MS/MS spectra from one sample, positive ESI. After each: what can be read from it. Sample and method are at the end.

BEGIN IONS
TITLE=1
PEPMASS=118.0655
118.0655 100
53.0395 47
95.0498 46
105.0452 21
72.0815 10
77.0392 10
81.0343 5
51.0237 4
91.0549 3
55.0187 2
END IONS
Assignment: Ion formula C8H8N+; adduct and structure open. Energy setting: 27.5.

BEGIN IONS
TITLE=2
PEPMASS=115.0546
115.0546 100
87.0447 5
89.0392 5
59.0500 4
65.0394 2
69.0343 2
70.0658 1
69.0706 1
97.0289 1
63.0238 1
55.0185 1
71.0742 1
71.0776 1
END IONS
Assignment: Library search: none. No confident formula. Small ions: 89.0392 C7H5+. Energy setting: 27.5.

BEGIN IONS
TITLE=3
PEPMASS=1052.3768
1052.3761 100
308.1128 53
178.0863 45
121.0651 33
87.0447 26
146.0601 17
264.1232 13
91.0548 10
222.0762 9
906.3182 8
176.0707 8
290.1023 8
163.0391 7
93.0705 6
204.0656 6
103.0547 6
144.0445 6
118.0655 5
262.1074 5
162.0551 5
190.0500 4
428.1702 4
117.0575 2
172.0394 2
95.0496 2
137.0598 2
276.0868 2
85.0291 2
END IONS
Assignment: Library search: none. No confident formula. Losses from the precursor: C6H10O4 to 906.3182. Small ions: 121.0651 C8H9O+, 118.0655 C8H8N+, 103.0547 C8H7+, 93.0705 C7H9+, 91.0548 C7H7+, 87.0447 C4H7O2+. Often a marker: 91.0548 (benzyl or tropylium); isomers are possible. Energy setting: 27.5.

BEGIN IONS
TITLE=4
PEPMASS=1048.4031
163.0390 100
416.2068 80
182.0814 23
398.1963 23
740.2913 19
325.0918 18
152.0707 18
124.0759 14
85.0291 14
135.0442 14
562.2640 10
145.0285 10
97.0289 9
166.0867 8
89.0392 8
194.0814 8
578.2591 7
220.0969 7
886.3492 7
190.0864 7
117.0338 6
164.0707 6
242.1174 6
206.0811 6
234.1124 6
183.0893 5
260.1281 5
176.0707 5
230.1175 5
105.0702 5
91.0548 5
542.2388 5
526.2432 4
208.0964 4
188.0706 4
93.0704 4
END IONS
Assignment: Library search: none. No confident formula. Small ions: 166.0867 C9H12NO2+, 152.0707 C8H10NO2+, 124.0759 C7H10NO+, 97.0289 C5H5O2+, 89.0392 C7H5+, 85.0291 C4H5O2+. Energy setting: 27.5.

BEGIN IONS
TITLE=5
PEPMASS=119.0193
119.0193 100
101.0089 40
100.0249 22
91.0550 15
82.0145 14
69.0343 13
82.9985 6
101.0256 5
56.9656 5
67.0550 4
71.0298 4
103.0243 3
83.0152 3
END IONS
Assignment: Reads as magnesium adduct ion (MgC2H7O4+). Energy setting: 27.5.

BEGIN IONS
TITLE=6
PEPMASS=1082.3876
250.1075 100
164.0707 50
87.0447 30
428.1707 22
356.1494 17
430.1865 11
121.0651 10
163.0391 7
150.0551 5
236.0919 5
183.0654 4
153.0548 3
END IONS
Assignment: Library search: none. No confident formula. Small ions: 121.0651 C8H9O+, 87.0447 C4H7O2+. Energy setting: 27.5.

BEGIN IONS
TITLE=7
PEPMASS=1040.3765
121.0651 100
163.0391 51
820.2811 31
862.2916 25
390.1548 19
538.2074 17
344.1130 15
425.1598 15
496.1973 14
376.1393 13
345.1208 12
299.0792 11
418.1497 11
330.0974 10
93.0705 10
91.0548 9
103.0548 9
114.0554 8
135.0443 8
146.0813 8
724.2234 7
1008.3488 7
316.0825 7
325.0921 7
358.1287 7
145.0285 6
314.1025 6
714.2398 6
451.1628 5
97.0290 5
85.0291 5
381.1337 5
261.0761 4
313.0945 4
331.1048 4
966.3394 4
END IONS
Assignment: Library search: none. No confident formula. Small ions: 146.0813 C6H12NO3+, 121.0651 C8H9O+, 114.0554 C5H8NO2+, 103.0548 C8H7+, 93.0705 C7H9+, 91.0548 C7H7+. Energy setting: 27.5.

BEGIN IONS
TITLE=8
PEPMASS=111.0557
111.0557 100 C5H7N2O+ precursor
83.0610 66 C4H7N2+
82.0533 51
100.0249 30
70.0659 28
83.0500 19
55.0551 17 C4H7+
84.0451 12 C4H6NO+
82.0145 11
69.0344 8 C4H5O+
86.0349 7
56.9657 7
55.0187 7 C3H3O+
95.0245 6 C4H3N2O+
81.0342 6
56.0504 5 C3H6N+
92.0351 5
65.0395 4
88.0048 4
71.0499 3 C4H7O+
101.0255 3
102.0226 3
69.0455 3
71.0299 2
53.0394 2
97.0097 2
END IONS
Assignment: C5H7N2O+; most likely C5H6N2O as [M+H]+. No structure assigned. Energy setting: 27.5.
Candidates for C5H6N2O [M+H]+, with the chance of each: Imidazole-4-acetaldehyde, O=CCc1c[nH]cn1 (0.17); none of these (0.83)

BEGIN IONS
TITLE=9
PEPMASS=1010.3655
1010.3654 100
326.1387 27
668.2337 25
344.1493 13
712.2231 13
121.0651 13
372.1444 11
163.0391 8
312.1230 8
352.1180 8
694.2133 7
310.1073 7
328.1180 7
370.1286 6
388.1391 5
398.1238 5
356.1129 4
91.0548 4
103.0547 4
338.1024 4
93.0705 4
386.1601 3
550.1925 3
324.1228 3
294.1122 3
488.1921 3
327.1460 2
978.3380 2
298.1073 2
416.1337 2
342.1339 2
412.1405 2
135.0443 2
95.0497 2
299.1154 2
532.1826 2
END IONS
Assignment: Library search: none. No confident formula. Small ions: 121.0651 C8H9O+, 103.0547 C8H7+, 95.0497 C6H7O+, 93.0705 C7H9+, 91.0548 C7H7+. Often a marker: 91.0548 (benzyl or tropylium); isomers are possible. Energy setting: 27.5.

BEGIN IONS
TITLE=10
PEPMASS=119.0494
91.0549 100 C7H7+
119.0495 46 C8H7O+ precursor
65.0394 15 C5H5+
END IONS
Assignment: Ion formula C8H7O+; adduct and structure open. Energy setting: 27.5.
Candidates, with the chance of each: Phenylacetic acid, O=C(O)Cc1ccccc1 as [M+H-H2O]+ (0.30); 4-ethenylidenecyclohexa-2,5-dien-1-one, C=C=C1C=CC(=O)C=C1 as [M+H]+ (0.04); none of these (0.66)

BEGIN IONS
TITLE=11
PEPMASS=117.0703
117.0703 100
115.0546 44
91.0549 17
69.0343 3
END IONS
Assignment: Ion formula C9H9+; adduct and structure open. Energy setting: 27.5.

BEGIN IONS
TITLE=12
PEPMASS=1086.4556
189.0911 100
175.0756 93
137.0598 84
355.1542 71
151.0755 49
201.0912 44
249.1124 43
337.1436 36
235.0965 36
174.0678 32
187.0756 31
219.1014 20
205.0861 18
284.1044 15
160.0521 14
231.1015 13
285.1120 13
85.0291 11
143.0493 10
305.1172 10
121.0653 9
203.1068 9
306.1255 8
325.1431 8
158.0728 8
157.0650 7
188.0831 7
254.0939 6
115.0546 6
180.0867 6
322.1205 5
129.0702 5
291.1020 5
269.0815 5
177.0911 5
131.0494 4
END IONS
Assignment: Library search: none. No confident formula. Small ions: 129.0702 C10H9+, 121.0653 C8H9O+, 115.0546 C9H7+, 85.0291 C4H5O2+. Energy setting: 27.5.

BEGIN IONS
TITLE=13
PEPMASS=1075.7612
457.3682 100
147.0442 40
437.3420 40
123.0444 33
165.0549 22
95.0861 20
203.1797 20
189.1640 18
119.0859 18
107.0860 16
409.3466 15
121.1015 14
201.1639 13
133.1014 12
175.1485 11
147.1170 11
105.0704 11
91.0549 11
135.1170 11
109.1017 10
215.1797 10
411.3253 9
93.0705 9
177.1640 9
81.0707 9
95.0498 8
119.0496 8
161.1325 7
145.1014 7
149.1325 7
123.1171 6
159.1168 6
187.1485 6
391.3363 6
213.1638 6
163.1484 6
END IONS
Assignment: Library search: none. No confident formula. Small ions: 163.1484 C12H19+, 161.1325 C12H17+, 159.1168 C12H15+, 149.1325 C11H17+, 147.1170 C11H15+, 145.1014 C11H13+, 135.1170 C10H15+, 133.1014 C10H13+, 123.1171 C9H15+, 123.0444 C7H7O2+, 121.1015 C9H13+, 119.0859 C9H11+, 109.1017 C8H13+, 107.0860 C8H11+, 105.0704 C8H9+, 95.0861 C7H11+, 95.0498 C6H7O+, 93.0705 C7H9+, 91.0549 C7H7+. Energy setting: 27.5.

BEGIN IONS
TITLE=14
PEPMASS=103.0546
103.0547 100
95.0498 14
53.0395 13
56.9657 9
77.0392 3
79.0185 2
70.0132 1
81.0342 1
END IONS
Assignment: Ion formula C8H7+; adduct and structure open. Energy setting: 27.5.

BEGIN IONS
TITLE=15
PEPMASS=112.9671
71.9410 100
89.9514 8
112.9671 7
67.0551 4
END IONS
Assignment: Likely inorganic or metal-containing ion. Energy setting: 27.5.

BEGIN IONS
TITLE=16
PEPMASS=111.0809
93.0705 100 C7H9+
91.0549 85
111.0809 80 C7H11O+ precursor
55.0552 39 C4H7+
55.0188 33 C3H3O+
53.0395 29 C4H5+
95.0499 24 C6H7O+
81.0706 18 C6H9+
69.0344 16 C4H5O+
83.0499 15 C5H7O+
105.0452 11
67.0551 10 C5H7+
77.0392 7 C6H5+
88.0048 6
83.0863 6 C6H11+
97.0101 4
65.0395 4
69.0707 4
END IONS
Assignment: C7H11O+; most likely C7H10O as [M+H]+. No structure assigned. Energy setting: 27.5.

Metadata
Organism listed for the study: Osmanthus fragrans
MS platform: Q Exactive
Dataset: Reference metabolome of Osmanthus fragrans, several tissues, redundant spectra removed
